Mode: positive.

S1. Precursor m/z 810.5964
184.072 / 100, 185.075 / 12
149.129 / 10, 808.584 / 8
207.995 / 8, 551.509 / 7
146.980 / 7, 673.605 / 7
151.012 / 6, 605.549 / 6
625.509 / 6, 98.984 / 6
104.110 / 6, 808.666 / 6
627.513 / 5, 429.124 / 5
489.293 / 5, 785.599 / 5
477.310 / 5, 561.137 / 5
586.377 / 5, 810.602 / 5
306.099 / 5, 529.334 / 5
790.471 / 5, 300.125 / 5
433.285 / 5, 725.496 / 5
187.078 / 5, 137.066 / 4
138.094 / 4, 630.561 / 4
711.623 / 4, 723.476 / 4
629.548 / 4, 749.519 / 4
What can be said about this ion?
Likely formula C46H84NO8P ([M+H]+, ion C46H85NO8P+). Likely class: Glycerophospholipids. (p = 0.81). It comes off at 8.8 min.
Annotated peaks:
- 98.984: H4O4P+
- 184.072: C5H15NO4P+
- 477.310: C28H46O4P+
- 489.293: C25H46O7P+
- 605.549: C39H73O4+
- 625.509: C34H74O7P+ (C12H11NO lost)
- 629.548: C41H73O4+ (C5H12NO4P lost)
- 810.602: C46H85NO8P+ precursor

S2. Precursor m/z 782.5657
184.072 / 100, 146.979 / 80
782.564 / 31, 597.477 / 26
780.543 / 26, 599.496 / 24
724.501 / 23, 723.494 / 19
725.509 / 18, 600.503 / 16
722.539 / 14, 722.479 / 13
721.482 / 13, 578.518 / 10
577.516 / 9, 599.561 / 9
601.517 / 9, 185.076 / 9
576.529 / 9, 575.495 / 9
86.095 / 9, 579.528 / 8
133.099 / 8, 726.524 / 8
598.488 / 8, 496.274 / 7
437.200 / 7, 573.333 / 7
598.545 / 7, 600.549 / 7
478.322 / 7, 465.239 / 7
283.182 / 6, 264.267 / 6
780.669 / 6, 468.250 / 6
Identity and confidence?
Tentative composition C42H82NNaO8P+. Likely class: Glycerophospholipids. (p = 0.86). It comes off at 9.0 min.
Annotated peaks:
- 468.250: C22H40NNaO6P+
- 478.322: C22H50NNaO6P+
- 496.274: C24H44NNaO6P+
- 598.488: C33H70NNaO4P+ (C9H12O4 lost)
- 722.539: C40H78NNaO6P+ (C2H4O2 lost)
- 723.494: C39H73NaO8P+ (C3H9N lost)
- 725.509: C39H75NaO8P+ (C3H7N lost)
- 782.564: C42H82NNaO8P+ precursor

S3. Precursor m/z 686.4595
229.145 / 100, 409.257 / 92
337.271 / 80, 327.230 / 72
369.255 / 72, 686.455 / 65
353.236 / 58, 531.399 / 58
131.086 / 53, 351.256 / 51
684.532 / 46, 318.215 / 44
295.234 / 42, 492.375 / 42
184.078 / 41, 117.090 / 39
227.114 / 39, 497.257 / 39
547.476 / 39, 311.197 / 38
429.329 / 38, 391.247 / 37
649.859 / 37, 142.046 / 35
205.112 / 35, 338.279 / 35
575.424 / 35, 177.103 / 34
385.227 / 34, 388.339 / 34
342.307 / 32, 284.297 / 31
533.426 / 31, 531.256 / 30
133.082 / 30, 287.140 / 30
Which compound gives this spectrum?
Tentative composition C40H64NO8+. This scan alone may not settle the call. (p = 0.51). It comes off at 9.1 min.
Annotated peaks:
- 117.090: C6H13O2+
- 131.086: C10H11+
- 287.140: C21H19O+
- 311.197: C21H27O2+
- 327.230: C22H31O2+
- 337.271: C21H37O3+
- 369.255: C28H33+
- 388.339: C22H46NO4+
- 391.247: C23H35O5+
- 409.257: C23H37O6+
- 531.399: C33H55O5+ (C7H9NO3 lost)
- 575.424: C35H59O6+ (C5H5NO2 lost)
- 686.455: C40H64NO8+ precursor

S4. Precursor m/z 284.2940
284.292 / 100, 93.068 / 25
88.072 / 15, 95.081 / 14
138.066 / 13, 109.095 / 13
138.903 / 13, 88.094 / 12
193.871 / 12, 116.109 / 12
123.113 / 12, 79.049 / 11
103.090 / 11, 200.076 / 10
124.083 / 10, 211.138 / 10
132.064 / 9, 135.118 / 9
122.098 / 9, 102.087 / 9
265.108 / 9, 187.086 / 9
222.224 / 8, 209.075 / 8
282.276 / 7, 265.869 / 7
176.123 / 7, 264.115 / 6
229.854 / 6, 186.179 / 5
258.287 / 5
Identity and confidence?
Tentative composition C18H38NO+. Some main peaks are unassigned, so the spectrum may be mixed. It comes off at 9.1 min.

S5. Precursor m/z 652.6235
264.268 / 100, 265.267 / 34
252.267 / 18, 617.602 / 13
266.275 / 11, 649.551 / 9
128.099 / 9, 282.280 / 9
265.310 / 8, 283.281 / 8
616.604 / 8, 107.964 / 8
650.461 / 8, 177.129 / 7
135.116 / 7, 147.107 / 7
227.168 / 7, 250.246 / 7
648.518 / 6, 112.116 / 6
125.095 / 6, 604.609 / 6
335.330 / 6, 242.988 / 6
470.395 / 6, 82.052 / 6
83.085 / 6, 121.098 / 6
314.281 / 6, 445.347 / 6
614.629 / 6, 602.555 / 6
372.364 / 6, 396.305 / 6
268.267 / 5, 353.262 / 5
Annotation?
Probably Cer 41:1;O3, C41H81NO4, as [M+H]+. (p = 0.74). It comes off at 9.4 min.
Annotated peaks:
- 83.085: C6H11+
- 125.095: C8H13O+
- 135.116: C10H15+
- 252.267: C17H34N+
- 264.268: C18H34N+
- 282.280: C18H36NO+
- 335.330: C23H43O+
- 616.604: C41H78NO2+ (2 H2O lost)

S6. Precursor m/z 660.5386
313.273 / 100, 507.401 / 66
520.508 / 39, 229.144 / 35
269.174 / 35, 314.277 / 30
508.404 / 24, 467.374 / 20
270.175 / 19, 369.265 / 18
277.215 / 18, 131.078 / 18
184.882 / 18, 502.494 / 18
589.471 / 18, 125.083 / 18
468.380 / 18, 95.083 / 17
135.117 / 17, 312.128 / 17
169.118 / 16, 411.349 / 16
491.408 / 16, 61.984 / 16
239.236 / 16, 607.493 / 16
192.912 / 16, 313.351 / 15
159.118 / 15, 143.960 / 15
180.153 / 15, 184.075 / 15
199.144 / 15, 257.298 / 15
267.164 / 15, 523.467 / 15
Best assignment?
Fragments with one fitting formula: 135.117 C10H15+. It comes off at 9.4 min.

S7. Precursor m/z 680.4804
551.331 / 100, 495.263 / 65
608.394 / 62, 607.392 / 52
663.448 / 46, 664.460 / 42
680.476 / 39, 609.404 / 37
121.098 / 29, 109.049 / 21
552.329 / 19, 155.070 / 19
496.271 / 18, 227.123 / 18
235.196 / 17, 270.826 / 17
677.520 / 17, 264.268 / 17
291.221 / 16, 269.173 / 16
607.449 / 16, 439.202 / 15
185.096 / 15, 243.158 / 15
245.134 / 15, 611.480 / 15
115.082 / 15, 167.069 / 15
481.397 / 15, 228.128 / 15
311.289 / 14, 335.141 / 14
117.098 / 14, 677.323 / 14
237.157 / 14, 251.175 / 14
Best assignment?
[M+NH4]+ of C42H63O4P, probably Tris(2,4-di-tert-butylphenyl)phosphate, CC(C)(C)c1ccc(OP(=O)(Oc2ccc(C(C)(C)C)cc2C(C)(C)C)Oc2ccc(C(C)(C)C)cc2C(C)(C)C)c(C(C)(C)C)c1. Likely class: Organic phosphoric acids and derivatives. This scan alone may not settle the call. (p = 0.76). It comes off at 9.7 min.
Candidates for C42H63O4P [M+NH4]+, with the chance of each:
- Tris(2,4-di-tert-butylphenyl)phosphate, CC(C)(C)c1ccc(OP(=O)(Oc2ccc(C(C)(C)C)cc2C(C)(C)C)Oc2ccc(C(C)(C)C)cc2C(C)(C)C)c(C(C)(C)C)c1 (0.76)
- something else (0.24)
Annotated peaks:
- 185.096: C13H13O+
- 251.175: C12H28O3P+
- 264.268: C18H34N+
- 439.202: C26H32O4P+
- 495.263: C30H40O4P+ (C12H27N lost)
- 551.331: C34H48O4P+ (C8H19N lost)
- 607.392: C38H56O4P+ (C4H11N lost)
- 609.404: C38H58O4P+ (C4H9N lost)
- 663.448: C42H64O4P+ (NH3 lost)
- 680.476: C42H67NO4P+ precursor

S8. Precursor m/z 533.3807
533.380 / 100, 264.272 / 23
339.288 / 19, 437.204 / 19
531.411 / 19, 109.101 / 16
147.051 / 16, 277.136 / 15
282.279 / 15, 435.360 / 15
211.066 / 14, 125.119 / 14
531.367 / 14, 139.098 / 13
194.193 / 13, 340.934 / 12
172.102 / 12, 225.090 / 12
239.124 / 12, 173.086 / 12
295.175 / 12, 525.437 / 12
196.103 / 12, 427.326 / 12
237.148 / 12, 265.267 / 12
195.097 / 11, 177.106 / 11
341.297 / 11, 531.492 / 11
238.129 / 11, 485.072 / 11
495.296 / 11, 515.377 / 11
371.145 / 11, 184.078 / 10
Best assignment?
Tentative composition C30H54NaO6+. The call may need more than this one scan. Some main peaks are unassigned, so the spectrum may be mixed. It comes off at 9.7 min.

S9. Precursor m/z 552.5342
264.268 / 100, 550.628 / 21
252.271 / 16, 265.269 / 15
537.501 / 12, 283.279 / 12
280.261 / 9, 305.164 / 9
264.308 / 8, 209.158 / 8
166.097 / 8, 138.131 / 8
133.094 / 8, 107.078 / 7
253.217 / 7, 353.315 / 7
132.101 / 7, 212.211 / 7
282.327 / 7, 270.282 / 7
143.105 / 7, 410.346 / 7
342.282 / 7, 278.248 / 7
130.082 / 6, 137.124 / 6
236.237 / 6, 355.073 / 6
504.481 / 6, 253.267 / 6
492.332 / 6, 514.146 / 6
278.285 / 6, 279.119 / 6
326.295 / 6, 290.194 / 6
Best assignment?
Likely formula C35H69NO3 ([M+H]+, ion C35H70NO3+). Likely class: Sphingolipids. (p = 0.74). It comes off at 9.9 min.
Annotated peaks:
- 132.101: C6H14NO2+
- 143.105: C8H15O2+
- 236.237: C16H30N+
- 253.217: C16H29O2+
- 264.268: C18H34N+
- 278.248: C18H32NO+
- 278.285: C19H36N+
- 280.261: C18H34NO+

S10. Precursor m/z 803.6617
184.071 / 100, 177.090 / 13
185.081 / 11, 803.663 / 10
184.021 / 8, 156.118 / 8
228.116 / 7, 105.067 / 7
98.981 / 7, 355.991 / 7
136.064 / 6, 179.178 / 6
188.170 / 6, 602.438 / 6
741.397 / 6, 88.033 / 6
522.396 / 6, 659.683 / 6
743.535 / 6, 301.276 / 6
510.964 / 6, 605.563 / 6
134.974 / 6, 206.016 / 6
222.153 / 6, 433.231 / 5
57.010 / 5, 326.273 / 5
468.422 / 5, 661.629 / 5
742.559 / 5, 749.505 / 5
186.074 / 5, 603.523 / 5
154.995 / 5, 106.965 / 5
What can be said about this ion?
Tentatively the lipid SM 40:0;O4 (C45H93N2O8P, [M+H-H2O]+). (p = 0.60). It comes off at 10.0 min.
Annotated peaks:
- 177.090: C11H13O2+
- 179.178: C13H23+
- 184.071: C5H15NO4P+
- 185.081: C9H13O4+
- 603.523: C34H72N2O4P+
- 659.683: C44H87N2O+ (CH5O6P lost)
- 803.663: C45H92N2O7P+ precursor

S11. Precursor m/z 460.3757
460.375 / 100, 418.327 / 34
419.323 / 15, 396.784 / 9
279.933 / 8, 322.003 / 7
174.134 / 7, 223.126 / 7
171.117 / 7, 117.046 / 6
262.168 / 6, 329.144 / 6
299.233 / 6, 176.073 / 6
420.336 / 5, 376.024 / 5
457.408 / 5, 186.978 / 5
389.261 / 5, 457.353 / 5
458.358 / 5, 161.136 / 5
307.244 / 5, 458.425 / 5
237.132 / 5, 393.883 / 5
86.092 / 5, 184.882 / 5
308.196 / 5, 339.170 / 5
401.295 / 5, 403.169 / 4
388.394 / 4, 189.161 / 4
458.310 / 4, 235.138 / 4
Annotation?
Mass differences fit C3H6 to 418.327. Fragments with one fitting formula: 171.117 C13H15+. It comes off at 10.0 min.

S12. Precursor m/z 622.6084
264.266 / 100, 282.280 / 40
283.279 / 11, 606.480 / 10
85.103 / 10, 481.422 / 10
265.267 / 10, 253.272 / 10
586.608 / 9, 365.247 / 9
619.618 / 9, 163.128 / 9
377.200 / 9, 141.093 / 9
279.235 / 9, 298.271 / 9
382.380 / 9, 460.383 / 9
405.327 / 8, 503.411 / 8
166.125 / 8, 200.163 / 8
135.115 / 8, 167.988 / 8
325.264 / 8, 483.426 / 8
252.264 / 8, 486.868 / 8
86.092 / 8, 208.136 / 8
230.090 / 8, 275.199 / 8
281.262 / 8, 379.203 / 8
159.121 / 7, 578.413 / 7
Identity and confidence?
Probably Cer 40:1;O2, C40H79NO3, as [M+H]+. (p = 0.74). It comes off at 10.0 min.
Annotated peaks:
- 135.115: C10H15+
- 200.163: C11H22NO2+
- 264.266: C18H34N+
- 282.280: C18H36NO+
- 298.271: C18H36NO2+

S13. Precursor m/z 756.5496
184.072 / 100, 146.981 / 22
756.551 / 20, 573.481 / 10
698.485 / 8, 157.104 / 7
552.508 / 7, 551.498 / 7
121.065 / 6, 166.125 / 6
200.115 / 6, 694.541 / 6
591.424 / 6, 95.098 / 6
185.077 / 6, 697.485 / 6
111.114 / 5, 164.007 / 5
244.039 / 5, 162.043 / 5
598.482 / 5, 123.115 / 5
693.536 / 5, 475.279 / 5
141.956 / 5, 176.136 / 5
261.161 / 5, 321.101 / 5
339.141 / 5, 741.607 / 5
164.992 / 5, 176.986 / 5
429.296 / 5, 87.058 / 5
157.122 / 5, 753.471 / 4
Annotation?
Probably PC 34:3, C42H78NO8P, as [M+H]+. (p = 0.74). It comes off at 10.2 min.
Annotated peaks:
- 121.065: C8H9O+
- 157.122: C9H17O2+
- 184.072: C5H15NO4P+
- 429.296: C20H46O7P+
- 475.279: C24H44O7P+
- 551.498: C35H67O4+
- 598.482: C31H69NO7P+ (C11H10O lost)
- 756.551: C42H79NO8P+ precursor

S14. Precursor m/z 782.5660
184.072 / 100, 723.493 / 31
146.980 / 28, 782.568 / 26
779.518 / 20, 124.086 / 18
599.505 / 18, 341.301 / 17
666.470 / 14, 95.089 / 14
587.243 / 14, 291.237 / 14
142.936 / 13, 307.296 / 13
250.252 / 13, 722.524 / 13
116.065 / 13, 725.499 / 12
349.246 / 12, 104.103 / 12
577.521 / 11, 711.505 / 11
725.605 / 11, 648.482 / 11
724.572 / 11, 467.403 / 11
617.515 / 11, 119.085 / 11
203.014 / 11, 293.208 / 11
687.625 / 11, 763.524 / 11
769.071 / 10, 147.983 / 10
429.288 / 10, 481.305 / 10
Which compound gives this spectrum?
Tentatively the lipid PC 36:4 (C44H80NO8P, [M+H]+). (p = 0.62). It comes off at 10.2 min.
Annotated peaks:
- 119.085: C9H11+
- 184.072: C5H15NO4P+
- 250.252: C17H32N+
- 293.208: C18H29O3+
- 307.296: C21H39O+
- 481.305: C27H46O5P+
- 711.505: C44H72O5P+ (H9NO3 lost)
- 723.493: C41H72O8P+ (C3H9N lost)
- 782.568: C44H81NO8P+ precursor

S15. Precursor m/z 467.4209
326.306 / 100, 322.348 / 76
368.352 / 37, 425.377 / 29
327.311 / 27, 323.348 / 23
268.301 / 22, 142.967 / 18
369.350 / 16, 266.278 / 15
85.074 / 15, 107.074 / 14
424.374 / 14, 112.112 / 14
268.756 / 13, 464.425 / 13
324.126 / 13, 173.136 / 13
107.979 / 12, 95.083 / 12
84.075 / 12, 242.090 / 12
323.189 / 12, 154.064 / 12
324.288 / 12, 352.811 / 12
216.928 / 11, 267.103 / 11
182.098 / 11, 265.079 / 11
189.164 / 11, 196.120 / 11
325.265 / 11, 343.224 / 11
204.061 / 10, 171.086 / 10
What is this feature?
Ranked ion formulas (unconfirmed): C28H55N2O3+ 0.29. Fragments with one fitting formula: 171.086 C6H11N4O2+, 112.112 C7H14N+. It comes off at 10.3 min.

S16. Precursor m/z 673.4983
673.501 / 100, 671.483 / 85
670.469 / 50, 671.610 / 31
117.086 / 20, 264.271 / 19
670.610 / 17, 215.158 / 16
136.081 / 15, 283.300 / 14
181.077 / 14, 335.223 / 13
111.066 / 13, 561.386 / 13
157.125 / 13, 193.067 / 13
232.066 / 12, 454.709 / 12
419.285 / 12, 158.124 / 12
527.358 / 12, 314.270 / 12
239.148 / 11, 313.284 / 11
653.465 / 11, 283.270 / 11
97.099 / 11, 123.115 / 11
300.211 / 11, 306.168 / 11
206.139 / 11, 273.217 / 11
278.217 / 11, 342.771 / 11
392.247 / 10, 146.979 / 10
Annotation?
Tentative composition C39H70NaO7+. This ion alone may not settle the call. It comes off at 10.3 min.

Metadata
Organism listed for the study: Homo sapiens
MS platform: maXis
Preparation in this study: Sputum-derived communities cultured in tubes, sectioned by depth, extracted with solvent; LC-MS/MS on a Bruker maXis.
Material: sputum culture section
Study: 3D WinCF Tubes
Accession: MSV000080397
